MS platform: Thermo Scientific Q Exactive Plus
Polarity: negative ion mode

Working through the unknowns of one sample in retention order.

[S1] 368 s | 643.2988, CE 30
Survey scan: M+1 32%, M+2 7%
* [643.2979,999] C31H47O14- (precursor)
* [89.0244,85] C3H5O3-
* [59.0140,80] C2H3O2-
* [221.0660,77] C8H13O7-
* [71.0138,75] C3H3O2-
* [101.0245,68] C4H5O3-
* [161.0457,56] C6H9O5-
* [113.0243,49] C5H5O3-
* [119.0351,46] C4H7O4-
* [68.8940,39]
-> Likely formula C31H48O14 ([M-H]-, ion C31H47O14-). Estimated probability 0.83.

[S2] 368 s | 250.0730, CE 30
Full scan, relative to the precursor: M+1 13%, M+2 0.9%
* [132.0304,999] C4H6NO4- (piece *NC(CC(=O)O)C(=O)O)
* [88.0405,512] C3H6NO2-
* [250.0722,208] C12H12NO5- (precursor)
* [115.0037,111] C4H3O4- (piece *C(CC(=O)O)C(=O)O)
* [206.0830,47] C11H12NO3- (CO2 lost)
-> [M-H]- of C12H13NO5, probably Phenylacetylaspartic acid, O=C(O)CC(NC(=O)Cc1ccccc1)C(=O)O. Estimated probability 0.85.
Structure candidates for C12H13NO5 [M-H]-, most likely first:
Phenylacetylaspartic acid, O=C(O)CC(NC(=O)Cc1ccccc1)C(=O)O 85%
not listed 15%

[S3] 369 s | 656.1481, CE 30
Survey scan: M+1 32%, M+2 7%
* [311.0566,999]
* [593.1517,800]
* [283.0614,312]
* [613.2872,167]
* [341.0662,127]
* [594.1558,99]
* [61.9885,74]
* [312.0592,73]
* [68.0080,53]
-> Tentative formulas, best first: C38H27NO8P-, score 0.17. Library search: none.

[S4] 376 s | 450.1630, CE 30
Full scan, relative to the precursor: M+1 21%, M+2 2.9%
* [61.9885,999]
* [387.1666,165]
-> Tentative formulas, best first: C18H28NO12-, score 0.67. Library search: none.

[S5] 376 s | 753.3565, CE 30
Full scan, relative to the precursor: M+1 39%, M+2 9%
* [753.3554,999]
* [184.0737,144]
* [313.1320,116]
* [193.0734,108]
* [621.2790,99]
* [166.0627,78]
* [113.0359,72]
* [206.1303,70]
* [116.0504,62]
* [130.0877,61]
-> Low-mass fragments fit 130.0877 C6H12NO2-, 116.0504 C8H6N-, 113.0359 C4H5N2O2-. No formula scored well. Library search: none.

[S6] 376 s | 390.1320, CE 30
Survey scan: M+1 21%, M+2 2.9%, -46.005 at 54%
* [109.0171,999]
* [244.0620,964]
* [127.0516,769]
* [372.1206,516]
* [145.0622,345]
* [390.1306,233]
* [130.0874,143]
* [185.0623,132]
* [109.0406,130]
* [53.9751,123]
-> Mass differences fit H2O to 372.1206. Low-mass fragments fit 145.0622 C5H9N2O3-, 130.0874 C6H12NO2-, 127.0516 C5H7N2O2-, 109.0406 C5H5N2O-. Tentative formulas, best first: C19H16N7O3-, score 0.10. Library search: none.

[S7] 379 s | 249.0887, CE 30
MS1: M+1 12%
* [190.0513,999] C10H8NO3- (piece *C(CC(=O)c1ccccc1N)C(=O)O)
* [146.0613,633] C9H8NO-
* [144.0456,582] C9H6NO-
* [128.0506,134] C9H6N-
* [172.0413,100] C10H6NO2- (C2H7NO2 lost)
* [131.0380,95]
* [99.9256,78]
* [118.0666,67] C8H8N-
* [249.0901,65] C12H13N2O4- (precursor)
-> [M-H]- of C12H14N2O4, probably 2-acetamido-4-(2-aminophenyl)-4-oxobutanoic acid, CC(=O)NC(CC(=O)c1ccccc1N)C(=O)O. Class: Organooxygen compounds. Estimated probability 0.83.
Structure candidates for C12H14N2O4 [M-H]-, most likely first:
2-acetamido-4-(2-aminophenyl)-4-oxobutanoic acid, CC(=O)NC(CC(=O)c1ccccc1N)C(=O)O 83%
not listed 17%

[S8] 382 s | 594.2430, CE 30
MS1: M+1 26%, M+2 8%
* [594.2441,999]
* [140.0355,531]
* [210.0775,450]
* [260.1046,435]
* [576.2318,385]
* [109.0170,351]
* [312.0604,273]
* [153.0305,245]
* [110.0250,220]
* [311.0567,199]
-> Mass differences fit H2O to 576.2318. Low-mass fragments fit 153.0305 C6H5N2O3-, 140.0355 C6H6NO3-, 110.0250 C5H4NO2-. No formula scored well. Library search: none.

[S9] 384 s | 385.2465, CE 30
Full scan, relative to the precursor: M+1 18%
* [385.2464,999] C18H33N4O5- (precursor)
* [116.0718,703] C5H10NO2-
* [73.0409,197] C2H5N2O-
* [284.2348,188] C15H30N3O2-
* [185.1666,103] C10H21N2O-
* [341.2549,54] C17H33N4O3- (CO2 lost)
* [194.1191,40] C11H16NO2-
* [253.0514,36]
* [229.1565,32] C11H21N2O3-
-> Likely formula C18H34N4O5 ([M-H]-, ion C18H33N4O5-). Estimated probability 0.75.
Structure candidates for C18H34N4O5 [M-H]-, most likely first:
CCC(C)C(NC(=O)C(NC(=O)CN)C(C)C)C(=O)NC(C(=O)O)C(C)C (in silico) 8%
CC(C)CC(NC(=O)C(NC(=O)CN)C(C)C)C(=O)NC(C(=O)O)C(C)C (in silico) 3%
not listed 89%

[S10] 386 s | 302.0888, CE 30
* [61.9885,999]
* [239.0929,458]
* [59.0139,161] C2H3O2-
* [195.1034,131] C11H15O3-
* [137.0245,123] C7H5O3-
-> Ion formula probably C12H16NO8-. Estimated probability 0.68.

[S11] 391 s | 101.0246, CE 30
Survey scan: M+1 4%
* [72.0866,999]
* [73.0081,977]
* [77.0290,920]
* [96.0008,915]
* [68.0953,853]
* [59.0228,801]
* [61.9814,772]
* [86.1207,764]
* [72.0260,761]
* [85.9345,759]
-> Ion formula probably C4H5O3-. Much of the strong signal is not assigned to this ion.

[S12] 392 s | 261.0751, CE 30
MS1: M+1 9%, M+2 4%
* [163.0378,999] C7H8NaO3- (C5H6O2 lost)
* [261.0748,198] C12H14NaO5- (precursor)
* [181.0494,87]
* [145.0274,54] C7H6NaO2-
-> Likely formula C12H16O5 ([M+Na-2H]-, ion C12H14NaO5-). This ion alone may not settle the call. Estimated probability 0.88.

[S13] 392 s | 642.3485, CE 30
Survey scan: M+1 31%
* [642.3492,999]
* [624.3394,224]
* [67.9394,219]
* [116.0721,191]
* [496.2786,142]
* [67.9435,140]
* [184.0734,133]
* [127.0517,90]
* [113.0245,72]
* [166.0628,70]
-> Low-mass fragments fit 127.0517 C5H7N2O2-, 116.0721 C5H10NO2-, 113.0245 C5H5O3-. Commonly read as 113.0245 (hexuronic acid or hexose fragment), though other structures fit. No formula scored well. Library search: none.

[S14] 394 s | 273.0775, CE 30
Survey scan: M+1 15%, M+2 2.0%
* [273.0775,999] C15H13O5- (precursor)
* [205.0872,354]
* [229.0517,157]
* [137.0245,120] C7H5O3-
* [203.0711,115] C12H11O3- (C3H2O2 lost)
* [125.0245,113] C6H5O3-
* [163.0764,72]
* [231.0667,51] C13H11O4- (C2H2O lost)
* [229.0865,49] C14H13O3- (CO2 lost)
* [135.0455,37] C8H7O2-
-> [M-H]- of C15H14O5; a weak lead is Afzelechin, Oc1ccc(C2Oc3cc(O)cc(O)c3CC2O)cc1 or something close to it. Estimated probability 0.68.
Structure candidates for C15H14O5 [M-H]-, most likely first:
2-(3,5-dihydroxyphenyl)-3,4-dihydro-2H-chromene-5,7-diol, Oc1cc(O)cc(C2CCc3c(O)cc(O)cc3O2)c1 26%
Afzelechin, Oc1ccc(C2Oc3cc(O)cc(O)c3CC2O)cc1 22%
Apiforol, Oc1ccc(C2CC(O)c3c(O)cc(O)cc3O2)cc1 5%
Luteoliflavan, Oc1cc(O)c2c(c1)OC(c1ccc(O)c(O)c1)CC2 4%
not listed 43%

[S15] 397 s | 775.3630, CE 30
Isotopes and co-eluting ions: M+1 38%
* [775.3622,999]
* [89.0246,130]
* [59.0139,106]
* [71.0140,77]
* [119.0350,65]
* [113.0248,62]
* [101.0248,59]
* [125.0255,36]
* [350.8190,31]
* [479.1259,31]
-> Low-mass fragments fit 119.0350 C4H7O4-, 113.0248 C5H5O3-, 101.0248 C4H5O3-, 89.0246 C3H5O3-, 71.0140 C3H3O2-, 59.0139 C2H3O2-. Commonly read as 113.0248 (hexuronic acid or hexose fragment), 89.0246 (lactate), though other structures fit. No formula scored well. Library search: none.
